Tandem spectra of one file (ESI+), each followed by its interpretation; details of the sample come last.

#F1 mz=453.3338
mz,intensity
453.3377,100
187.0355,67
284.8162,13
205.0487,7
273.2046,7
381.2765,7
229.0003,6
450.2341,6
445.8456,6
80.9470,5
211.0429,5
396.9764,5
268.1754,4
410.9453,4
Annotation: Best ion formula, uncertain: C30H45O3+. A better scan would help confirm this. Retention time: 9.2 min.

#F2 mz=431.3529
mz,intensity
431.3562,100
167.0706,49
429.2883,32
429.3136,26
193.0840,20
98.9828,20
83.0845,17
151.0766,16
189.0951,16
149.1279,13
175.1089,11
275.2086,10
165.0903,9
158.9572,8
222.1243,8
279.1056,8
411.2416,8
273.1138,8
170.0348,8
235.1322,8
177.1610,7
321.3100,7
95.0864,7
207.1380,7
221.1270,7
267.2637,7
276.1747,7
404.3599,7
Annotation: Fragments with one fitting formula: 149.1279 C6H17N2O2+, 83.0845 C6H11+. Formula: undetermined. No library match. Retention time: 9.2 min.

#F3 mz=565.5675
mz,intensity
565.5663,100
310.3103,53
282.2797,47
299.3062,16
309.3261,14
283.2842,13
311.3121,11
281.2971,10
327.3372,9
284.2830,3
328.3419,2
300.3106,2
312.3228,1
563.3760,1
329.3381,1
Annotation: [M+H]+ of C36H72N2O2; probably N-[2-(hexadecanoylamino)ethyl]octadecanamide, CCCCCCCCCCCCCCCCCC(=O)NCCNC(=O)CCCCCCCCCCCCCCC or a near isomer. Likely class: Fatty Acyls. Retention time: 9.2 min.
Chance of each structure for C36H72N2O2 [M+H]+: N-[2-(hexadecanoylamino)ethyl]octadecanamide, CCCCCCCCCCCCCCCCCC(=O)NCCNC(=O)CCCCCCCCCCCCCCC: 0.73; other: 0.27

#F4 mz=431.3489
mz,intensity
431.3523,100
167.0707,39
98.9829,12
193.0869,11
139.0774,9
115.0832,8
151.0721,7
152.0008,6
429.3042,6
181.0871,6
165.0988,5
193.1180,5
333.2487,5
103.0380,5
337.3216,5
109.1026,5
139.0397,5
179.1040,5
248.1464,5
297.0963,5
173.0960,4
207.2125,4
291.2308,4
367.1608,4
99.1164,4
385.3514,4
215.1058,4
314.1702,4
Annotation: Ion formula C28H47O3+; adduct and structure open. A better scan would help confirm this. Retention time: 9.2 min.

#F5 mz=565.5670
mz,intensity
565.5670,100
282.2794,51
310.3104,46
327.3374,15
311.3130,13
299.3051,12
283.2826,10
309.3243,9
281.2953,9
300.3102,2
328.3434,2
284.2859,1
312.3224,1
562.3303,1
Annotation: [M+H]+ of C36H72N2O2; probably N-[2-(hexadecanoylamino)ethyl]octadecanamide, CCCCCCCCCCCCCCCCCC(=O)NCCNC(=O)CCCCCCCCCCCCCCC or a near isomer. Retention time: 9.2 min.
Chance of each structure for C36H72N2O2 [M+H]+: N-[2-(hexadecanoylamino)ethyl]octadecanamide, CCCCCCCCCCCCCCCCCC(=O)NCCNC(=O)CCCCCCCCCCCCCCC: 0.73; other: 0.27

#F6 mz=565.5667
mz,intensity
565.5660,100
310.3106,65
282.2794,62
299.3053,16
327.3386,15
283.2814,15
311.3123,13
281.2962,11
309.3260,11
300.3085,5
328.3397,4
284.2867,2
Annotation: [M+H]+ of C36H72N2O2; probably N-[2-(hexadecanoylamino)ethyl]octadecanamide, CCCCCCCCCCCCCCCCCC(=O)NCCNC(=O)CCCCCCCCCCCCCCC or a near isomer. Retention time: 9.3 min.
Chance of each structure for C36H72N2O2 [M+H]+: N-[2-(hexadecanoylamino)ethyl]octadecanamide, CCCCCCCCCCCCCCCCCC(=O)NCCNC(=O)CCCCCCCCCCCCCCC: 0.73; other: 0.27

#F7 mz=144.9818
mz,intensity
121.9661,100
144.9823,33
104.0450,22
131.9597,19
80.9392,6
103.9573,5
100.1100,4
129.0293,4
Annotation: Likely inorganic or metal-containing ion. Retention time: 9.3 min.

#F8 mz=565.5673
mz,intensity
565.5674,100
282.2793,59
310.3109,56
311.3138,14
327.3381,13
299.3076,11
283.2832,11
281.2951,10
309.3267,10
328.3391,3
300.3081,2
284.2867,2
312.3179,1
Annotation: [M+H]+ of C36H72N2O2; probably N-[2-(hexadecanoylamino)ethyl]octadecanamide, CCCCCCCCCCCCCCCCCC(=O)NCCNC(=O)CCCCCCCCCCCCCCC or a near isomer. Retention time: 9.3 min.
Chance of each structure for C36H72N2O2 [M+H]+: N-[2-(hexadecanoylamino)ethyl]octadecanamide, CCCCCCCCCCCCCCCCCC(=O)NCCNC(=O)CCCCCCCCCCCCCCC: 0.73; other: 0.27

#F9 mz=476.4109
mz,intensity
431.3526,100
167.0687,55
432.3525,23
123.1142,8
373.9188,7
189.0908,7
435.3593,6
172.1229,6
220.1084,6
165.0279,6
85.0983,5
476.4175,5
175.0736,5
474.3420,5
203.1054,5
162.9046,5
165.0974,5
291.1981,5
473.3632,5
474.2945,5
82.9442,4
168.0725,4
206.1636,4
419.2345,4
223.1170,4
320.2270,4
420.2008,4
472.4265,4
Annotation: Losses from the precursor: C2H7N to 431.3526. Best ion formula, uncertain: C30H54NO3+. A better scan would help confirm this. Retention time: 9.3 min.

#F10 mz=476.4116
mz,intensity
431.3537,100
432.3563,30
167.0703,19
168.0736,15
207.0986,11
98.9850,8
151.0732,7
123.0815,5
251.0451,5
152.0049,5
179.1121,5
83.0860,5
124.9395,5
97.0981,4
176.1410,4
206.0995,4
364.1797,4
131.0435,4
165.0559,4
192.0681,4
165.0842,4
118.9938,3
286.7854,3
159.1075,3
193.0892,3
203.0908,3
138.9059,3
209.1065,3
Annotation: Losses from the precursor: C2H7N to 431.3537. Best ion formula, uncertain: C30H54NO3+. A better scan would help confirm this. Retention time: 9.3 min.

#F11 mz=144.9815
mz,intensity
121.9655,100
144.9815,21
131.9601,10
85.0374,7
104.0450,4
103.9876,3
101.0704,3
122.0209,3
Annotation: Best ion formula, uncertain: C2H7ClO3P+. A better scan would help confirm this. Much of the strong signal is not assigned to this ion. Retention time: 9.3 min.

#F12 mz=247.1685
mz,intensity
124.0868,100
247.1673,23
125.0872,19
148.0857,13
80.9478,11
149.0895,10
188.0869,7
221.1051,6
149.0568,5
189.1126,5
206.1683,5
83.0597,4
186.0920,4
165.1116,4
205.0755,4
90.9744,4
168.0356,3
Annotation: Best ion formula, uncertain: C16H23O2+. A better scan would help confirm this. Retention time: 9.3 min.

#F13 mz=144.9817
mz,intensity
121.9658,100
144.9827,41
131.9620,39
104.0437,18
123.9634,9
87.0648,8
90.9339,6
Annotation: Likely inorganic or metal-containing ion. Retention time: 9.3 min.

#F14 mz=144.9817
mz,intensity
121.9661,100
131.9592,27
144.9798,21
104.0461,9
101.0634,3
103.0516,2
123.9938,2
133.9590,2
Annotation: Likely inorganic or metal-containing ion. Retention time: 9.3 min.

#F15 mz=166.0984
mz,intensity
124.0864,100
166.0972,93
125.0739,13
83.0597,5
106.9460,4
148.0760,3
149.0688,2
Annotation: Losses from the precursor: C2H2O to 124.0864. C8H12N3O+; most likely C8H11N3O as [M+H]+. No structure assigned. Retention time: 9.3 min.

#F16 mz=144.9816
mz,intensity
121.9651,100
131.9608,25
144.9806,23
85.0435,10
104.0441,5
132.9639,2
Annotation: Best ion formula, uncertain: C2H7ClO3P+. A better scan would help confirm this. Much of the strong signal is not assigned to this ion. Retention time: 9.3 min.

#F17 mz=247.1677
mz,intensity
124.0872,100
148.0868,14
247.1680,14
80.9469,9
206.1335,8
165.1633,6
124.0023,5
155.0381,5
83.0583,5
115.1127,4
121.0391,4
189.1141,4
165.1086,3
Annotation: Best ion formula, uncertain: C12H19N6+. A better scan would help confirm this. Retention time: 9.3 min.

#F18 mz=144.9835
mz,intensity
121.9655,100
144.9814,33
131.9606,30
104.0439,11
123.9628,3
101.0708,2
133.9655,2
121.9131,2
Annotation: Best ion formula, uncertain: C5H2N2NaS+. A better scan would help confirm this. Much of the strong signal is not assigned to this ion. Retention time: 9.4 min.

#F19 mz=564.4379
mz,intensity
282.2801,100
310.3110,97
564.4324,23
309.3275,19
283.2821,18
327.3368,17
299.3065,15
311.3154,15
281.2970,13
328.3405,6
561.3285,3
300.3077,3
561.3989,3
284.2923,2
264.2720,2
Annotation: Candidate ion formulas, none certain: C32H58N3O5+ (score 0.10, explains 60%). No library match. Retention time: 9.4 min.

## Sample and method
Mass spectrometer: maXis
Study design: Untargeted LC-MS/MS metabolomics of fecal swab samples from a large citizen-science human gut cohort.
Run type: blank
Dataset: AmericanGut3K dataset
